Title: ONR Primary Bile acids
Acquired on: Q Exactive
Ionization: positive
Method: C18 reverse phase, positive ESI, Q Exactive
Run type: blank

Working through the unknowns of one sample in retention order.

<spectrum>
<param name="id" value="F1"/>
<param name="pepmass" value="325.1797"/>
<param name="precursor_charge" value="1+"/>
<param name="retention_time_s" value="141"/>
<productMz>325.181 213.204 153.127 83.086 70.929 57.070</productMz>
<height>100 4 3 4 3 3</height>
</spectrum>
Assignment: Tentative composition C21H25O3+.
Peaks: 325.181 C21H25O3+ (precursor); 153.127 C10H17O+; 83.086 C6H11+; 57.070 C4H9+

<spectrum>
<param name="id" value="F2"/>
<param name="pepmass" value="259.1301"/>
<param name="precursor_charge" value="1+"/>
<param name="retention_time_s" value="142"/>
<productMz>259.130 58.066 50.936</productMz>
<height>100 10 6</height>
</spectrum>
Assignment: Tentative composition C14H20NaO3+. Another ion of the same compound would help confirm this.

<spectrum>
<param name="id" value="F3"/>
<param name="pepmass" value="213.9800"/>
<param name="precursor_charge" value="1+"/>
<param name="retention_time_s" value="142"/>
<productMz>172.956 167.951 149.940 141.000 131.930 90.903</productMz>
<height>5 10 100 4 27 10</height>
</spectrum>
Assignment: Reads as inorganic or metal-containing ion.

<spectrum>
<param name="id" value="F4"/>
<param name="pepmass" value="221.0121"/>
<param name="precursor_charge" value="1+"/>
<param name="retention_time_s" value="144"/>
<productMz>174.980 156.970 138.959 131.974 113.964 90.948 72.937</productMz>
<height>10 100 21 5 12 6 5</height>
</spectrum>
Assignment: Reads as inorganic or metal-containing ion.

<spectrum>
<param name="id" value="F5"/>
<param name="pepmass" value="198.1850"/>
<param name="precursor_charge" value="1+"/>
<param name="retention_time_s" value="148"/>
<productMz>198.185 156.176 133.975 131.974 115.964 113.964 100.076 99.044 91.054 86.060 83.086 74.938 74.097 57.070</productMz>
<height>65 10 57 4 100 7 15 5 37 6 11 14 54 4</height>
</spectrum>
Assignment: Tentative composition C12H24NO+. A better scan would help confirm this.

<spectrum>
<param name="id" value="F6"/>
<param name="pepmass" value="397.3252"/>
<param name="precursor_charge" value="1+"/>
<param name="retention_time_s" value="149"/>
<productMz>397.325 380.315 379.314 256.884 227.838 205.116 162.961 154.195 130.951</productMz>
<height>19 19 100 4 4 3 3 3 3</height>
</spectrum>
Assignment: Losses from the precursor: H2O to 379.314. Ranked ion formulas (unconfirmed): C23H45N2OS+, score 0.12. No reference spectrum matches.

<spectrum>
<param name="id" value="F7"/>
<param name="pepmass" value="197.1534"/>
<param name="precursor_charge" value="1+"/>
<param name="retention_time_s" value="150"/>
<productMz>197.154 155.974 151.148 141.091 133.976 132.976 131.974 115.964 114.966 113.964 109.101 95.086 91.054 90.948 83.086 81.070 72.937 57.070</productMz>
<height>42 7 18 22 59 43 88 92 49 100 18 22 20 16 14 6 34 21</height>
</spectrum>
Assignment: Reads as inorganic or metal-containing ion.

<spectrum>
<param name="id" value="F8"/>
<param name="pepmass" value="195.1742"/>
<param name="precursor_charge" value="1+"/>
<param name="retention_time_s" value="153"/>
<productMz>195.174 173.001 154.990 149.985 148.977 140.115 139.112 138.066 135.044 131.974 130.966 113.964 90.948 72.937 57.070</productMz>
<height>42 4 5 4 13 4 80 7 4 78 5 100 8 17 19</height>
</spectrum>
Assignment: Tentative composition C13H23O+. The call may need more than this one scan. Some main peaks are unassigned, so the spectrum may be mixed.

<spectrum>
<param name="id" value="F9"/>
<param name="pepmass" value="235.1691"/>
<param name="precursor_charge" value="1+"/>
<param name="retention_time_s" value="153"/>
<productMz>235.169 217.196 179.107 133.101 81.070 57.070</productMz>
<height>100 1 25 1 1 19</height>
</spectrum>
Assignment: [M+H]+ of C15H22O2; a weak lead is 3,5-Ditert-butyl-4-hydroxybenzaldehyde, CC(C)(C)c1cc(C=O)cc(C(C)(C)C)c1O or something close to it.
Peaks: 235.169 C15H23O2+ (precursor); 179.107 C11H15O2+ (loss of C4H8); 133.101 C10H13+; 57.070 C4H9+
Candidates for C15H22O2 [M+H]+, with the chance of each: 3,5-Ditert-butyl-4-hydroxybenzaldehyde, CC(C)(C)c1cc(C=O)cc(C(C)(C)C)c1O, p=0.44; 3,5-Di-tert-butylsalicylaldehyde, CC(C)(C)c1cc(C=O)c(O)c(C(C)(C)C)c1, p=0.06; none of these, p=0.50

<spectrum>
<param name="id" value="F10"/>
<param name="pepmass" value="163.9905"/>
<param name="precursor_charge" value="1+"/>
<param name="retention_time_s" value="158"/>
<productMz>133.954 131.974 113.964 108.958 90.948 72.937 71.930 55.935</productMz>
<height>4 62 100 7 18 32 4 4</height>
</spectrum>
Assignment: Reads as inorganic or metal-containing ion.

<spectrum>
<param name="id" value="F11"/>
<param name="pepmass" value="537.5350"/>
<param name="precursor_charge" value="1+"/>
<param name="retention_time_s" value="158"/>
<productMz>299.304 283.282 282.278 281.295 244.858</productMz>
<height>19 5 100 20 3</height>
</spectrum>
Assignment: [M+H]+ of C34H68N2O2; a weak lead is N-[2-(hexadecanoylamino)ethyl]hexadecanamide, CCCCCCCCCCCCCCCC(=O)NCCNC(=O)CCCCCCCCCCCCCCC or something close to it. Likely class: Fatty Acyls.
Peaks: 282.278 C18H36NO+; 281.295 C18H37N2+
Candidates for C34H68N2O2 [M+H]+, with the chance of each: N-[2-(hexadecanoylamino)ethyl]hexadecanamide, CCCCCCCCCCCCCCCC(=O)NCCNC(=O)CCCCCCCCCCCCCCC, p=0.68; none of these, p=0.32

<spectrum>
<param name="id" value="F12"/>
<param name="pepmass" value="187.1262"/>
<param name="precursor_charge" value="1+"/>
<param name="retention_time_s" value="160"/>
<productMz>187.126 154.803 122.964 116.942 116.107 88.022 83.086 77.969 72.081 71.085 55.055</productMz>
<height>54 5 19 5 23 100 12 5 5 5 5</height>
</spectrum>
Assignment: [M+H]+ of C9H18N2S; best candidate, uncertain: 3-cyclohexyl-1,1-dimethylthiourea, CN(C)C(=S)NC1CCCCC1.
Peaks: 187.126 C9H19N2S+ (precursor); 88.022 C3H6NS+ (loss of C6H13N); 83.086 C6H11+; 72.081 C4H10N+; 71.085 C5H11+; 55.055 C4H7+
Candidates for C9H18N2S [M+H]+, with the chance of each: 3-cyclohexyl-1,1-dimethylthiourea, CN(C)C(=S)NC1CCCCC1, p=0.59; none of these, p=0.41

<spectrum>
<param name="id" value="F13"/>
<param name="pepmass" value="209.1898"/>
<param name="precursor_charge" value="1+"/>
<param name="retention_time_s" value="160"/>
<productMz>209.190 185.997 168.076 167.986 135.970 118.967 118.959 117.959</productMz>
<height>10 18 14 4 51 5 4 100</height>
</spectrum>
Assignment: Reads as inorganic or metal-containing ion.

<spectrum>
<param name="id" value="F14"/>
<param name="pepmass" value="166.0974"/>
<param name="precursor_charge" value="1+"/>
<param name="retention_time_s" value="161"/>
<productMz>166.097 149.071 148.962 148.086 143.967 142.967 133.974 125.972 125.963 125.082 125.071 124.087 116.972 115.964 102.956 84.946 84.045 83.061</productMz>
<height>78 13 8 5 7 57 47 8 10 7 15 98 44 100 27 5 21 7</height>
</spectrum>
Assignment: Ion C8H12N3O+, likely [M+H]+ of C8H11N3O; structure open. Some main peaks are unassigned, so the spectrum may be mixed.

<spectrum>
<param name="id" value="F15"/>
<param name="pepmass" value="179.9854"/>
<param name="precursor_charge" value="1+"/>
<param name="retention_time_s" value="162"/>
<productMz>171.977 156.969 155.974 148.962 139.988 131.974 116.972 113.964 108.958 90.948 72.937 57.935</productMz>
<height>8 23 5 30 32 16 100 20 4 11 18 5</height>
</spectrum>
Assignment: Likely iron adduct ion: FeC5H6N3O+.

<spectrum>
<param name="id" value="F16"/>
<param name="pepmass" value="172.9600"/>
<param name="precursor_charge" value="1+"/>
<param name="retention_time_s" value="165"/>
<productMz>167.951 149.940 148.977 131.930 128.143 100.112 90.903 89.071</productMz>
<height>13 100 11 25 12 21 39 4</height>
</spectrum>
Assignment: Reads as inorganic or metal-containing ion.

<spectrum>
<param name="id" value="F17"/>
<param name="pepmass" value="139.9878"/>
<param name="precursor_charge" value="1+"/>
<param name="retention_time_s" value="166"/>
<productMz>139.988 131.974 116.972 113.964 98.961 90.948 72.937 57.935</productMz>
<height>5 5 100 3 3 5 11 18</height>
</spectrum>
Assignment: Reads as inorganic or metal-containing ion.

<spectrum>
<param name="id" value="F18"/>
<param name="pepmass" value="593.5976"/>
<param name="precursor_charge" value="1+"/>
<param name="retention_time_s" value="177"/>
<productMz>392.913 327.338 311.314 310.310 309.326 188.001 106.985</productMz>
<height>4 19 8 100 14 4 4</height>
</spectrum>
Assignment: [M+H]+ of C38H76N2O2; a weak lead is CCCCCCCCCCCCCCCCCC(=O)NCCNC(=O)CCCCCCCCCCCCCCCCC or something close to it.
Peaks: 327.338 C20H43N2O+; 310.310 C20H40NO+; 309.326 C20H41N2+
Candidates for C38H76N2O2 [M+H]+, with the chance of each: CCCCCCCCCCCCCCCCCC(=O)NCCNC(=O)CCCCCCCCCCCCCCCCC, p=0.44; none of these, p=0.56

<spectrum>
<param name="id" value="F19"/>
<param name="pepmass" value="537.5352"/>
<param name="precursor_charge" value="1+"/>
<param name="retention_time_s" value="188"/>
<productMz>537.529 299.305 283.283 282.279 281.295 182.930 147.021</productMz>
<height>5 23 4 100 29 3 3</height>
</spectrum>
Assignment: [M+H]+ of C34H68N2O2; a weak lead is N-[2-(hexadecanoylamino)ethyl]hexadecanamide, CCCCCCCCCCCCCCCC(=O)NCCNC(=O)CCCCCCCCCCCCCCC or something close to it. Likely class: Fatty Acyls.
Peaks: 537.529 C34H69N2O2+ (precursor); 299.305 C18H39N2O+; 282.279 C18H36NO+; 281.295 C18H37N2+
Candidates for C34H68N2O2 [M+H]+, with the chance of each: N-[2-(hexadecanoylamino)ethyl]hexadecanamide, CCCCCCCCCCCCCCCC(=O)NCCNC(=O)CCCCCCCCCCCCCCC, p=0.68; none of these, p=0.32

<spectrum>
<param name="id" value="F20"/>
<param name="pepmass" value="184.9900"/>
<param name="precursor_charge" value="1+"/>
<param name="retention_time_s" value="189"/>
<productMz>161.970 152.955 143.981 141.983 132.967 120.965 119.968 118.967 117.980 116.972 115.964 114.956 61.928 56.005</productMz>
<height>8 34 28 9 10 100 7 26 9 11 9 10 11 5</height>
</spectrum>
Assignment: Reads as inorganic or metal-containing ion.

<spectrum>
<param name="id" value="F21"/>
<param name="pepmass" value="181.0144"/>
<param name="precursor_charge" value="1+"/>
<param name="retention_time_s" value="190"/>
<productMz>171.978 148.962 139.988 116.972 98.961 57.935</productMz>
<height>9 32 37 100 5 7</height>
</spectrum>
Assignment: Reads as inorganic or metal-containing ion.

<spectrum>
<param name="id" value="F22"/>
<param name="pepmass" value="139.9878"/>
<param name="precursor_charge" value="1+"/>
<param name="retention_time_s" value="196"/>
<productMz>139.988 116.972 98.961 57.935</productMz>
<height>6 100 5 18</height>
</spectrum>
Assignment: Reads as inorganic or metal-containing ion.

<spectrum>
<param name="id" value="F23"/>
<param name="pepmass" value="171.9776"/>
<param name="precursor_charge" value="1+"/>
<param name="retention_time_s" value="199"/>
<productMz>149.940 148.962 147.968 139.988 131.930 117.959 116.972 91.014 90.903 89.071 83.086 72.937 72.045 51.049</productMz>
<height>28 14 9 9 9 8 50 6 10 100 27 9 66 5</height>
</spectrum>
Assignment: No formula scored well. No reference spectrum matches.

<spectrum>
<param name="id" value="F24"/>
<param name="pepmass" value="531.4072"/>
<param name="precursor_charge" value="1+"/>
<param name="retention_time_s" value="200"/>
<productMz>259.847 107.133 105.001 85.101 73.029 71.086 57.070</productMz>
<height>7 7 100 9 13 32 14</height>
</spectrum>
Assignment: [M+H]+ of C30H58O5S; probably CCCCCCCCCCCCOC(=O)CCSCCC(=O)OCCCCCCC(O)CCCCC or a near isomer.
Peaks: 105.001 C3H5O2S+; 85.101 C6H13+; 73.029 C3H5O2+; 71.086 C5H11+; 57.070 C4H9+
Candidates for C30H58O5S [M+H]+, with the chance of each: Didodecyl 3,3'-sulphinylbispropionate, CCCCCCCCCCCCOC(=O)CC[S+]([O-])CCC(=O)OCCCCCCCCCCCC, p=0.30; CCCCCCCCCCCCOC(=O)CCSCCC(=O)OCCCCCCC(O)CCCCC, p=0.05; CCCCCCCCCCCCOC(=O)CCSCC(O)C(=O)OCCCCCCCCCCCC, p=0.04; CC(C)CCCCCCCCCOC(=O)CC[S+]([O-])CCC(=O)OCCCCCCCCCC(C)C (in silico), p=0.03; CCCCCCCCCCCCOC(=O)CCSCCC(=O)OCCCCCCCCCCCCO (in silico), p=0.03; none of these, p=0.55

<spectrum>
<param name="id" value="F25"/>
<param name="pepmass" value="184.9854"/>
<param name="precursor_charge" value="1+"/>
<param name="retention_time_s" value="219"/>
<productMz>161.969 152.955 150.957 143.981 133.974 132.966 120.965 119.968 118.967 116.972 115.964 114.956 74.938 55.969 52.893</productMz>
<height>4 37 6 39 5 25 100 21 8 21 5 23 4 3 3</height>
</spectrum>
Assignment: Reads as inorganic or metal-containing ion.
